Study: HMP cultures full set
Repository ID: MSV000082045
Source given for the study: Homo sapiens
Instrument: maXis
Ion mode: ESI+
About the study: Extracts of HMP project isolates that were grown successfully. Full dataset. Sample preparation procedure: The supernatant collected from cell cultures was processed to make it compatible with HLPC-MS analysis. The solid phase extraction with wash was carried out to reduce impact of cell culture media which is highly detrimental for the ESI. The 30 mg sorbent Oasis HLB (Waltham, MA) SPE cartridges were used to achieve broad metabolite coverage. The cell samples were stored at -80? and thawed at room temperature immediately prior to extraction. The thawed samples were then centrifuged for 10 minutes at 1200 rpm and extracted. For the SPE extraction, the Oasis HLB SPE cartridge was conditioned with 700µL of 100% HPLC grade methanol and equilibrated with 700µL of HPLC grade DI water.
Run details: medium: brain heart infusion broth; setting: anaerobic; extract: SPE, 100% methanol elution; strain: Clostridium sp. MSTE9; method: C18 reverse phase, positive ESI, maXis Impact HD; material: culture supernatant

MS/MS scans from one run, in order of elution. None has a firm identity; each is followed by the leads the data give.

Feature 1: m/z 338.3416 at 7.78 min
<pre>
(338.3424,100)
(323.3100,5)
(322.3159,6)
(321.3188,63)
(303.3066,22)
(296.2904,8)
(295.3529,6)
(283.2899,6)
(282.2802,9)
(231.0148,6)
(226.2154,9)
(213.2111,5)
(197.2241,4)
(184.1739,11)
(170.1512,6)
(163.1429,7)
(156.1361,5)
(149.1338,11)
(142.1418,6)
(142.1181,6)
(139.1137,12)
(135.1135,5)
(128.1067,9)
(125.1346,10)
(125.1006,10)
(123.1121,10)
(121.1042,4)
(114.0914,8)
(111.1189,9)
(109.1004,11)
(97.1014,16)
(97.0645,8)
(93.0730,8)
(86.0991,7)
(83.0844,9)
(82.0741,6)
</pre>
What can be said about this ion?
Composition C22H44NO+; not identified further.

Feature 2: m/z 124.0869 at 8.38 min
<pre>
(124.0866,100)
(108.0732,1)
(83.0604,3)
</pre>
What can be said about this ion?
Composition C6H10N3+; not identified further. A better scan would help confirm this.
Assigned peaks: 124.0866: precursor | 83.0604: C4H7N2+ (C2H3N lost)

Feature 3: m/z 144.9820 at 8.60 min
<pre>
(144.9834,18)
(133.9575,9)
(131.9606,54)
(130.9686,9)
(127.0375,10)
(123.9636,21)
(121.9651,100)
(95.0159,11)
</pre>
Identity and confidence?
Reads as inorganic or metal-containing ion.

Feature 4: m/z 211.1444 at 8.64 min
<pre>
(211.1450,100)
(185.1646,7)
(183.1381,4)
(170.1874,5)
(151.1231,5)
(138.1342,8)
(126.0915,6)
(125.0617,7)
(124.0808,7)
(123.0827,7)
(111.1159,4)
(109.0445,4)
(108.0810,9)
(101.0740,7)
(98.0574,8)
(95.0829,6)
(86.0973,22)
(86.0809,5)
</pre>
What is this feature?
C11H19N2O2+; most likely C11H18N2O2 as [M+H]+. No structure assigned.

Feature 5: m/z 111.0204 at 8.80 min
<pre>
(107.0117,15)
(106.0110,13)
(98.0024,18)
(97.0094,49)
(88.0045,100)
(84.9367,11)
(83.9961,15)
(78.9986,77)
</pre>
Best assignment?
Ion formula probably C2H8O3P+. A better scan would help confirm this. Some main peaks are unassigned, so the spectrum may be mixed.

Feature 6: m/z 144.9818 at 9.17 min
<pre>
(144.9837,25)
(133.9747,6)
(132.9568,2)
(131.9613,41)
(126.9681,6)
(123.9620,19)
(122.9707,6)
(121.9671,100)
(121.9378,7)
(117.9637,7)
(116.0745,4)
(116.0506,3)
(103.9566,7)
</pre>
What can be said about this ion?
Reads as inorganic or metal-containing ion.

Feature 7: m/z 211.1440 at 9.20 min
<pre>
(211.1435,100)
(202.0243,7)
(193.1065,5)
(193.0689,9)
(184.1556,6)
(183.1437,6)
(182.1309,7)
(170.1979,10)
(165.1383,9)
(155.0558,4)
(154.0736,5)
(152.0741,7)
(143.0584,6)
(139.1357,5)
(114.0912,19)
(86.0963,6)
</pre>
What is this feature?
Tentatively Cyclo(proline-leucine), CC(C)CC1NC(=O)C2CCCN2C1=O or a related isomer (C11H18N2O2, [M+H]+).

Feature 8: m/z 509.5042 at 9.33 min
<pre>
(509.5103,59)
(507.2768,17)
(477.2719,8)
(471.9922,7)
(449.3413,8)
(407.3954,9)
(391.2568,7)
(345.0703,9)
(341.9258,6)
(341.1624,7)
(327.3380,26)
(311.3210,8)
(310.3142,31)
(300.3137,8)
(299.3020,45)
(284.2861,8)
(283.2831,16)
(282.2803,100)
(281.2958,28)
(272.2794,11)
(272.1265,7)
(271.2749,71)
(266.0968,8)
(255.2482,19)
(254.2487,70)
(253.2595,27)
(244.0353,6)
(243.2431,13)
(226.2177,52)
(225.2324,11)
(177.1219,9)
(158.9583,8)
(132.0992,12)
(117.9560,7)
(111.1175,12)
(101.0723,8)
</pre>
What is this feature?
By mass alone: 111.1175 C8H15+. Ranked ion formulas (unconfirmed): C32H65N2O2+, score 0.35.

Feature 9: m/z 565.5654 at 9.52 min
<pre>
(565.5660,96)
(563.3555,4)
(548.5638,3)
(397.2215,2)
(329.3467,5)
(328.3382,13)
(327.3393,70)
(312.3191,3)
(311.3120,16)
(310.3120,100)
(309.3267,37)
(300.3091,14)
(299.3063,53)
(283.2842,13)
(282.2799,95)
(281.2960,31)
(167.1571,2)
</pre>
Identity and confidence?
[M+H]+ of C36H72N2O2; probably N-[2-(hexadecanoylamino)ethyl]octadecanamide, CCCCCCCCCCCCCCCCCC(=O)NCCNC(=O)CCCCCCCCCCCCCCC or a near isomer.
Possible structures for C36H72N2O2 [M+H]+ (probability): N-[2-(hexadecanoylamino)ethyl]octadecanamide, CCCCCCCCCCCCCCCCCC(=O)NCCNC(=O)CCCCCCCCCCCCCCC: 0.72 | none of these: 0.28
Assigned peaks: 565.5660: precursor | 310.3120: C20H40NO+ | 309.3267: C20H41N2+ | 299.3063: C18H39N2O+ | 282.2799: C18H36NO+ | 281.2960: C18H37N2+

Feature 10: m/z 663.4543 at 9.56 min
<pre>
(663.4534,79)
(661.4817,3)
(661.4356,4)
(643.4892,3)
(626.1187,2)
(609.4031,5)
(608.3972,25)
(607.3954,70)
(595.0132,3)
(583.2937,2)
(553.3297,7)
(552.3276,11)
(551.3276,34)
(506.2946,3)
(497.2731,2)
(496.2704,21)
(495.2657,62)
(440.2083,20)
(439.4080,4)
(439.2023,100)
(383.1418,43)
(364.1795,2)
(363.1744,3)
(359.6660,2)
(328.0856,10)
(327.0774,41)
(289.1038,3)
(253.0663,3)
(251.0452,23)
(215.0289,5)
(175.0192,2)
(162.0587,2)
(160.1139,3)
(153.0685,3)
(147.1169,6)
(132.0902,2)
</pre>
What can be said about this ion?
[M+H]+ of C42H63O4P, probably Tris(2,4-di-tert-butylphenyl)phosphate, CC(C)(C)c1ccc(OP(=O)(Oc2ccc(C(C)(C)C)cc2C(C)(C)C)Oc2ccc(C(C)(C)C)cc2C(C)(C)C)c(C(C)(C)C)c1. Class: Organic phosphoric acids and derivatives.
Possible structures for C42H63O4P [M+H]+ (probability): Tris(2,4-di-tert-butylphenyl)phosphate, CC(C)(C)c1ccc(OP(=O)(Oc2ccc(C(C)(C)C)cc2C(C)(C)C)Oc2ccc(C(C)(C)C)cc2C(C)(C)C)c(C(C)(C)C)c1: 0.80 | none of these: 0.20
Assigned peaks: 663.4534: precursor | 551.3276: C34H48O4P+ | 495.2657: C30H40O4P+ | 439.2023: C26H32O4P+ | 383.1418: C22H24O4P+ | 251.0452: C12H12O4P+ | 147.1169: C11H15+

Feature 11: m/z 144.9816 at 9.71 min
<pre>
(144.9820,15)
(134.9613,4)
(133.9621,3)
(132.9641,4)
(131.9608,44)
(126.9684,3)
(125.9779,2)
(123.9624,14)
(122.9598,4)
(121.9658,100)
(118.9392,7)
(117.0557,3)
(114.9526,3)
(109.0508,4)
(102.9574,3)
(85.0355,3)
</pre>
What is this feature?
Reads as inorganic or metal-containing ion.

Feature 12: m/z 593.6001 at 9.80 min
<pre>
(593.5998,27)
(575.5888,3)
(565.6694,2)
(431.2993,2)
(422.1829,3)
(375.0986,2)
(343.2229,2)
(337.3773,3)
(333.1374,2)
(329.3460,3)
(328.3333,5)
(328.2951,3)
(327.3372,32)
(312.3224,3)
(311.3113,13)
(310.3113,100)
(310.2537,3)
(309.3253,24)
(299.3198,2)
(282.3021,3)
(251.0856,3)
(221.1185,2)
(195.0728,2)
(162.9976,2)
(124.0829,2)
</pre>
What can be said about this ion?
[M+H]+ of C38H76N2O2; probably CCCCCCCCCCCCCCCCCC(=O)NCCNC(=O)CCCCCCCCCCCCCCCCC or a near isomer. Class: Fatty Acyls.
Possible structures for C38H76N2O2 [M+H]+ (probability): CCCCCCCCCCCCCCCCCC(=O)NCCNC(=O)CCCCCCCCCCCCCCCCC: 0.73 | none of these: 0.27
Assigned peaks: 593.5998: precursor | 327.3372: C20H43N2O+ | 310.3113: C20H40NO+ | 309.3253: C20H41N2+

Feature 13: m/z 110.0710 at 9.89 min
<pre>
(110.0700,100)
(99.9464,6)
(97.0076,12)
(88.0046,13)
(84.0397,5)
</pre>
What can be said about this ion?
C5H8N3+; most likely C5H7N3 as [M+H]+. No structure assigned.

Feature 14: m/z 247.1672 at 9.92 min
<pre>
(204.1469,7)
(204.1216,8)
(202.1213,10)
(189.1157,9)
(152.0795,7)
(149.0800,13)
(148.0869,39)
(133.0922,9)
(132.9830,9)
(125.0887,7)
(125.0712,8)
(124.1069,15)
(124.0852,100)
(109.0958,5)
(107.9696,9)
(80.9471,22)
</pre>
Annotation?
Ion formula probably C12H19N6+. A better scan would help confirm this. Some main peaks are unassigned, so the spectrum may be mixed.

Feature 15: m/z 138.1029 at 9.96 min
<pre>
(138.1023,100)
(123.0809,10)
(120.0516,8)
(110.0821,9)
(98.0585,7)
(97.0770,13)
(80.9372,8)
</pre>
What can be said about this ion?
Ion formula probably C7H12N3+.

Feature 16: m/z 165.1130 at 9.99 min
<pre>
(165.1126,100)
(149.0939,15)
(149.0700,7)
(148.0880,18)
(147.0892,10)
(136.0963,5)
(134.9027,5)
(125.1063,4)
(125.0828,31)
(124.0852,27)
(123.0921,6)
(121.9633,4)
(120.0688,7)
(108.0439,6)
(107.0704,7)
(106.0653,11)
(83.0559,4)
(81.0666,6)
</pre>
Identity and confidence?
Ion formula probably C8H13N4+.

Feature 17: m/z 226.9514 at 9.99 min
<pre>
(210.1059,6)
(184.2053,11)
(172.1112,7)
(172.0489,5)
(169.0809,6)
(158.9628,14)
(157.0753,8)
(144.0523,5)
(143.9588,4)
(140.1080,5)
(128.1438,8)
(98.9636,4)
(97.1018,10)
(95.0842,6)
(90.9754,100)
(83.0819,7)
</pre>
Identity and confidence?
Probably not a sample metabolite as such: salt cluster ion, C3H3O6Na4+.
